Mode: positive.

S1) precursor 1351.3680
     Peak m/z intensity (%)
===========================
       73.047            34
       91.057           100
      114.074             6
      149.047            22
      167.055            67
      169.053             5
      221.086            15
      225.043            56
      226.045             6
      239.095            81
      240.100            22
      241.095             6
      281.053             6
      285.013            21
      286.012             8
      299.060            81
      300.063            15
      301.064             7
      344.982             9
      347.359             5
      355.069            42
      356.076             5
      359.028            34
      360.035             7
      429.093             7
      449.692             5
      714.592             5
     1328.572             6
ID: Reads as siloxane background ion. RT = 455 s

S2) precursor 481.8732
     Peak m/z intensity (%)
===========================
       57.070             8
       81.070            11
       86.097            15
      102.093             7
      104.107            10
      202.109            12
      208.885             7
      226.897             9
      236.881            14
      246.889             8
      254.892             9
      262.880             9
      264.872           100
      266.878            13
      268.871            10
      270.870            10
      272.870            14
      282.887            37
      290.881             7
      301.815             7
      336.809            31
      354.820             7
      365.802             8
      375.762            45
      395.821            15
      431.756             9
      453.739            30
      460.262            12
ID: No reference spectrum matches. Formula: undetermined. RT = 463 s

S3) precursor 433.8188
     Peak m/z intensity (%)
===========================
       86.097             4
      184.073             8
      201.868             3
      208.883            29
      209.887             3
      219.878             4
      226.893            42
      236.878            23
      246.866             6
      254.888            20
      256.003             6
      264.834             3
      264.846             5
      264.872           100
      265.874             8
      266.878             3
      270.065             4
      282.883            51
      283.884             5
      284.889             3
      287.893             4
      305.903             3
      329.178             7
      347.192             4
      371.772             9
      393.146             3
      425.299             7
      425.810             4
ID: Reads as inorganic or metal-containing ion. RT = 464 s

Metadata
Mass spectrometer: Q Exactive
Sample: run type: blank; method: C18 RP-UHPLC, positive mode, Q Exactive
Data set: ONR HumanStudy
